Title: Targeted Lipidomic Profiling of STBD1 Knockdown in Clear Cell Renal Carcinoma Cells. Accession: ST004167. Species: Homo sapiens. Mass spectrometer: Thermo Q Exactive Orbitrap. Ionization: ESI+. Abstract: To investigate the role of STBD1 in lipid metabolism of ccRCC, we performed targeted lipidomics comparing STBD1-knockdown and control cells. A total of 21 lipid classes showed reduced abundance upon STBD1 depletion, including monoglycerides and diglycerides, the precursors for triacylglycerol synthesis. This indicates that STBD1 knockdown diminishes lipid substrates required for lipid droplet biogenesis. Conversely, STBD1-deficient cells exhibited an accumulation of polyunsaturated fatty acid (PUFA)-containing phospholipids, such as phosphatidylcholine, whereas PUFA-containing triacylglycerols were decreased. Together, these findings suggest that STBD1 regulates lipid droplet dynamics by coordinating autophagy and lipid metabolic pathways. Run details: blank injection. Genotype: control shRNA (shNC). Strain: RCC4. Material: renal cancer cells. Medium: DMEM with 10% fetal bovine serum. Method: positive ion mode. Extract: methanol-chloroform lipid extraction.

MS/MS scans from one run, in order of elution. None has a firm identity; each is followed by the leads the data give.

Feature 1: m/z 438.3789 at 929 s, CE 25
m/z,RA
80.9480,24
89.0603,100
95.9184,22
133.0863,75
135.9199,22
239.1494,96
Likely formula C23H48O6 ([M+NH4]+, ion C23H52NO6+). Likely class: Organooxygen compounds. (p = 0.87).
Ranked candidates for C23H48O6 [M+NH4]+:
  2-[2-[2-[2-(2-tridecoxyethoxy)ethoxy]ethoxy]ethoxy]ethanol, CCCCCCCCCCCCCOCCOCCOCCOCCOCCO: 13%
  CCCCCCCCCCCC(C)OCCOCCOCCOCCOCCO (in silico): 8%
  CCCCCCCC(CCCCC)OCCOCCOCCOCCOCCO: 3%
  none of these: 76%
Annotated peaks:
  239.1494 = C10H23O6+ (C13H29N lost)

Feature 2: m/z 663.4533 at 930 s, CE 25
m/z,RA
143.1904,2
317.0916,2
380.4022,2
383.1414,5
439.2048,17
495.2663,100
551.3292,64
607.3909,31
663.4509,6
Likely Tris(2,4-di-tert-butylphenyl)phosphate, CC(C)(C)c1ccc(OP(=O)(Oc2ccc(C(C)(C)C)cc2C(C)(C)C)Oc2ccc(C(C)(C)C)cc2C(C)(C)C)c(C(C)(C)C)c1 (C42H63O4P, [M+H]+).

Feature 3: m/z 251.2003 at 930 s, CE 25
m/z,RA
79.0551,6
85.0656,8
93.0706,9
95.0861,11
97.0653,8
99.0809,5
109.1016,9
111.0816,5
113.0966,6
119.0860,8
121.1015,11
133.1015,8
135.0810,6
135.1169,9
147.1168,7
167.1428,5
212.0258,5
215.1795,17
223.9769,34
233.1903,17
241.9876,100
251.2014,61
The ion is C16H27O2+.

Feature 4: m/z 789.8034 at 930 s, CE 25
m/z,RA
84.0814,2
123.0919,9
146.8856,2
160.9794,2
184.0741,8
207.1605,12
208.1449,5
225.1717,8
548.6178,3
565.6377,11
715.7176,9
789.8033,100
Small ions: 123.0919 C7H11N2+, 84.0814 C5H10N+. Often a marker: 84.0814 (lysine or pipecolate immonium); isomers are possible. No confident formula. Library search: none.

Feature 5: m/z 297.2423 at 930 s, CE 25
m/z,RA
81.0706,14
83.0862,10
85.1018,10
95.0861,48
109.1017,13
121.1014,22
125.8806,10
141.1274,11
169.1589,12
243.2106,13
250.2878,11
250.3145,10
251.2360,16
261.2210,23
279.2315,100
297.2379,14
The ion is C18H33O3+. This ion alone may not settle the call.

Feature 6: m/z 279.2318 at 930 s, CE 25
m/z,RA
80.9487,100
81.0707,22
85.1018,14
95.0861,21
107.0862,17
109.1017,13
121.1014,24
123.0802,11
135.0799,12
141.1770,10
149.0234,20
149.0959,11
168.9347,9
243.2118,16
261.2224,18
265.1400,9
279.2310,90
Small ions: 121.1014 C9H13+, 109.1017 C8H13+, 107.0862 C8H11+, 95.0861 C7H11+, 85.1018 C6H13+, 81.0707 C6H9+. No confident formula. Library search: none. The spectrum may be mixed.

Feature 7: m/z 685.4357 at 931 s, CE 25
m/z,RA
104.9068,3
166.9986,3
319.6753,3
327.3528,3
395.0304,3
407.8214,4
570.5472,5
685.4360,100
The ion is C42H63NaO4P+. This ion alone may not settle the call.

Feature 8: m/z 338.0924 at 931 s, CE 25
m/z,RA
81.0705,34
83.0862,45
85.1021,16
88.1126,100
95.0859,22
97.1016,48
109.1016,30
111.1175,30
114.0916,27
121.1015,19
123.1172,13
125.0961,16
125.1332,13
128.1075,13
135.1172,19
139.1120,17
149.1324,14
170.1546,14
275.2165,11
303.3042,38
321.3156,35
Small ions: 170.1546 C10H20NO+, 139.1120 C9H15O+, 135.1172 C10H15+, 128.1075 C7H14NO+, 125.1332 C9H17+, 123.1172 C9H15+, 121.1015 C9H13+, 114.0916 C6H12NO+, 111.1175 C8H15+, 109.1016 C8H13+, 97.1016 C7H13+, 95.0859 C7H11+, 88.1126 C5H14N+, 85.1021 C6H13+, 83.0862 C6H11+, 81.0705 C6H9+. No confident formula. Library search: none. The spectrum may be mixed.

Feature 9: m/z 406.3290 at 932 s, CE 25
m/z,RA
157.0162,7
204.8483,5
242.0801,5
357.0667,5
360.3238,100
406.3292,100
Ion formula probably C23H45NNaO3+. A better scan would help confirm this.

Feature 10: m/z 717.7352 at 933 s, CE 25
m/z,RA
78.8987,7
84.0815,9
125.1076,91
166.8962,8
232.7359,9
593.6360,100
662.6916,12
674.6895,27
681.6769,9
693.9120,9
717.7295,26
Small ions: 125.1076 C7H13N2+, 84.0815 C5H10N+. Formula candidates: C46H93N4O+, score 0.15. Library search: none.

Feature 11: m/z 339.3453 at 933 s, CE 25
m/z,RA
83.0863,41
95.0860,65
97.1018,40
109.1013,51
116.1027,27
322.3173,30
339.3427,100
The ion is C22H44NO+. Likely class: Fatty Acyls. What was isolated is the M+1 isotope of that ion. (p = 0.98)

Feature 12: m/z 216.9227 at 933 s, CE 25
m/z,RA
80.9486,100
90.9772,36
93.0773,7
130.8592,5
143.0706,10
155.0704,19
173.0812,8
Reads as salt cluster ion (C2H2O4ClNa4+). (p = 0.97)

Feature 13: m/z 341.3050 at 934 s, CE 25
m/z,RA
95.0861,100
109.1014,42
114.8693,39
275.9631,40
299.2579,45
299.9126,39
Ion formula probably C21H41O3+.

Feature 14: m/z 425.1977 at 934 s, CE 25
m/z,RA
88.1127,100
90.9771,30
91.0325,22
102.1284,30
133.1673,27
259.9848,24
Small ions: 102.1284 C6H16N+, 88.1127 C5H14N+. No confident formula. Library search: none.

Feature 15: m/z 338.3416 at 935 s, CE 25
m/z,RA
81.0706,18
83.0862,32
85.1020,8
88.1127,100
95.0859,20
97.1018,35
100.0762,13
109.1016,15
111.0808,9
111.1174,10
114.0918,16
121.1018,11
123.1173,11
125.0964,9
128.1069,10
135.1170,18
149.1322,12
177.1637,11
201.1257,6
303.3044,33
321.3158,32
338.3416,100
Likely formula C22H43NO ([M+H]+, ion C22H44NO+). Likely class: Fatty Acyls. (p = 0.91).
Annotated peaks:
  338.3416 = C22H44NO+ (precursor)
  321.3158 = C22H41O+ (NH3 lost)
  135.1170 = C10H15+
  128.1069 = C7H14NO+
  125.0964 = C8H13O+
  123.1173 = C9H15+
  121.1018 = C9H13+
  114.0918 = C6H12NO+
  111.1174 = C8H15+
  111.0808 = C7H11O+
  109.1016 = C8H13+
  100.0762 = C5H10NO+
  97.1018 = C7H13+
  95.0859 = C7H11+
  88.1127 = C5H14N+
  85.1020 = C6H13+
  83.0862 = C6H11+
  81.0706 = C6H9+
